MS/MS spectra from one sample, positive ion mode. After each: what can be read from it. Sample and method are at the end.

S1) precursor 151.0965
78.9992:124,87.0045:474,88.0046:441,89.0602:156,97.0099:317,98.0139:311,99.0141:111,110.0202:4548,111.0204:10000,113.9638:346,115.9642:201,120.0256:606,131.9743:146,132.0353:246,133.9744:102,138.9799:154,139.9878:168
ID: Ion formula probably C6H15O4+. Much of the strong signal is not assigned to this ion. It comes off at 15.1 min.

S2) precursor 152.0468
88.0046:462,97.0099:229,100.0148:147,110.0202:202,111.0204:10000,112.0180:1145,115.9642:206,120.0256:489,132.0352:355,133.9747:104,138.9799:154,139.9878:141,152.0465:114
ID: Ranked ion formulas (unconfirmed): C4H11NO3P+ (39% of fragment height). It comes off at 15.1 min.

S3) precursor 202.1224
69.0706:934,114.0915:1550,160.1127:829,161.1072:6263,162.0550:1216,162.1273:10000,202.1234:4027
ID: Ion formula probably C13H16NO+. It comes off at 15.1 min.

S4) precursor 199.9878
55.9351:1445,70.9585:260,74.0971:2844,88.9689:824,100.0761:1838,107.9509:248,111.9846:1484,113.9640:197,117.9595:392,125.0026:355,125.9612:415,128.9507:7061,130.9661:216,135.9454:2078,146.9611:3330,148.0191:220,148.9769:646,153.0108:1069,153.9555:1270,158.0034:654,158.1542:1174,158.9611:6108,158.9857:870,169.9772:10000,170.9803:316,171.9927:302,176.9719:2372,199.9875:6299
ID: Probably not a sample metabolite as such: iron adduct ion, FeC5H8N2O3+. It comes off at 15.1 min.

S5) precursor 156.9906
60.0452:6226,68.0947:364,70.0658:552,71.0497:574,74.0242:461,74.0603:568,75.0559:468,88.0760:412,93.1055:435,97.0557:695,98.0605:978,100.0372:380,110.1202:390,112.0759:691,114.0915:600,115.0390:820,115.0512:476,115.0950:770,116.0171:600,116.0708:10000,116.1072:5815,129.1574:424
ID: Unknown. It comes off at 15.2 min.

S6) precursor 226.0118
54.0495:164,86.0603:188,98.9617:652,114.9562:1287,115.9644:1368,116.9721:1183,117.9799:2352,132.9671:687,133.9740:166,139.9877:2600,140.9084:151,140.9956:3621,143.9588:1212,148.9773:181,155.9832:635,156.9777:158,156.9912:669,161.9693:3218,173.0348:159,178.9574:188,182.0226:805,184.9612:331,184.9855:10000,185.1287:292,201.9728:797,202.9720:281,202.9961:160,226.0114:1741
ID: Reads as inorganic or metal-containing ion. It comes off at 15.2 min.

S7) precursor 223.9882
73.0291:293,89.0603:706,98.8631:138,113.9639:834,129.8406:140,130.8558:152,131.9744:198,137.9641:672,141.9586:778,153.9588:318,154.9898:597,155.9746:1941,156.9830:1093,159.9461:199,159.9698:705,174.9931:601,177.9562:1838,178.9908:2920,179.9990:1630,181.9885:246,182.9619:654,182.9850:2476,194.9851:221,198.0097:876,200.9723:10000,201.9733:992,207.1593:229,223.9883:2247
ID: Reads as inorganic or metal-containing ion. It comes off at 15.2 min.

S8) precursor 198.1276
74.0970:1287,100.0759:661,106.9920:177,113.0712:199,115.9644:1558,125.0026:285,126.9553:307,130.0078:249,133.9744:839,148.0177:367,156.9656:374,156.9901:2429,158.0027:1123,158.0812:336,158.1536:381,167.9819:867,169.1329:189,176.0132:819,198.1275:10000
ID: Small ions: 74.0970 C4H12N+. It comes off at 15.2 min.

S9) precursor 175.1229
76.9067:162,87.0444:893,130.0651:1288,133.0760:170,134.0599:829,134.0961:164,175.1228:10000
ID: Mass differences fit C3H6 to 133.0760, C2H7N to 130.0651. Composition C11H15N2+; not identified further. It comes off at 15.2 min.

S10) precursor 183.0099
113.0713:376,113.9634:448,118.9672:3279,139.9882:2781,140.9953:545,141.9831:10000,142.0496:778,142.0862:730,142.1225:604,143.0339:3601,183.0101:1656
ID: Reads as inorganic or metal-containing ion. It comes off at 15.3 min.

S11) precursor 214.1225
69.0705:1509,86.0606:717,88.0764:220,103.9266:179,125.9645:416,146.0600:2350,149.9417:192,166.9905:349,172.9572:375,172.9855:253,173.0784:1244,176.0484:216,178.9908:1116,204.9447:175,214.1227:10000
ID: Mass differences fit C5H8 to 146.0600. C14H16NO+; most likely C14H15NO as [M+H]+. No structure assigned. It comes off at 15.3 min.
Candidates for C14H15NO [M+H]+, with the chance of each: 6-(3-methylbut-2-enyl)-1H-indole-3-carbaldehyde, CC(C)=CCc1ccc2c(C=O)c[nH]c2c1 (7%); 1-(3-methylbut-2-enyl)indole-3-carbaldehyde, CC(C)=CCn1cc(C=O)c2ccccc21 (5%); 2-(2-methyl-3-en-2-yl)-1H-indole-3-carbaldehyde, C=CC(C)(C)c1[nH]c2ccccc2c1C=O (4%); none of these (84%)

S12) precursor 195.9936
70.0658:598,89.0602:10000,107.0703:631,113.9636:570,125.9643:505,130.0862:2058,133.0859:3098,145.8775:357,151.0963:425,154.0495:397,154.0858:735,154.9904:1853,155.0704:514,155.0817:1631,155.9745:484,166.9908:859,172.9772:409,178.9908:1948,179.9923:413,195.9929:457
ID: No annotation. It comes off at 15.3 min.

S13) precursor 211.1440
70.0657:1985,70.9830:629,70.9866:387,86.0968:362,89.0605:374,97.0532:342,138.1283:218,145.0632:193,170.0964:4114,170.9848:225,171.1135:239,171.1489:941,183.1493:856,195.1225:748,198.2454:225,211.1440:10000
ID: Mass differences fit CO to 183.1493. Composition C11H19N2O2+; not identified further. It comes off at 15.4 min.

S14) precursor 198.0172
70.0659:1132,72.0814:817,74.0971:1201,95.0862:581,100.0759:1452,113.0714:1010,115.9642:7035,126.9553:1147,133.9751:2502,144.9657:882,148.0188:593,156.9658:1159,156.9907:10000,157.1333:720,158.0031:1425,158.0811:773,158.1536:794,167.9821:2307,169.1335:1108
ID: Unknown. It comes off at 15.4 min.

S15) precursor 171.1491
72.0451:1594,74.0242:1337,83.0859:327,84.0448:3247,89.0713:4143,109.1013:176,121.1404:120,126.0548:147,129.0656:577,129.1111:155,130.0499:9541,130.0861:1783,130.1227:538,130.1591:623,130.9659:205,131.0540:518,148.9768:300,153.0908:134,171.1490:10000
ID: Ion formula probably C9H19N2O+. It comes off at 15.5 min.

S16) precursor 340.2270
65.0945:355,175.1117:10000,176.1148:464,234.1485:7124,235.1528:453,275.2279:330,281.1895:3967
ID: Ion formula probably C22H30NO2+. It comes off at 15.6 min.
Candidates for C22H29NO2 [M+H]+, with the chance of each: Cc1ccc(C2(c3ccc(C)c(O)c3C)CCN(C)CC2)c(C)c1O (14%); none of these (86%)

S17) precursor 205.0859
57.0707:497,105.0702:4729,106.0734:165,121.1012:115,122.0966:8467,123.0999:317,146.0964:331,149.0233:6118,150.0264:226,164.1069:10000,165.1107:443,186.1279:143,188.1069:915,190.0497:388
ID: Mass differences fit C4H8 to 149.0233. Ion formula probably C12H13O3+. Much of the strong signal is not assigned to this ion. It comes off at 15.6 min.

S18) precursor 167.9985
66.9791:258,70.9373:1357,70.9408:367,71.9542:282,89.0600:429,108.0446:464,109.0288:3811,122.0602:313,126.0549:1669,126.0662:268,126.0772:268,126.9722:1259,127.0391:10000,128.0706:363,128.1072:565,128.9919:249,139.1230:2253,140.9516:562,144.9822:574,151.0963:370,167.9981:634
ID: Unknown. It comes off at 15.7 min.

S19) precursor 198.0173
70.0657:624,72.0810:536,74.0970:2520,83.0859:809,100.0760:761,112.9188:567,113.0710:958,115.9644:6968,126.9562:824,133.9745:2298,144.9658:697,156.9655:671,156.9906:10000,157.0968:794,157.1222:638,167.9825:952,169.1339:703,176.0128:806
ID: Unassigned. It comes off at 15.8 min.

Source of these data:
Organisms in the study include: Maribacter ulvicola strain DSM 15366, Algoriphagus sp. PR1, Zobellia uliginosa, Labrenzia sp. 011
Extract: SPE with methanol steps (20, 50, 100%)
Medium: marine broth
Study: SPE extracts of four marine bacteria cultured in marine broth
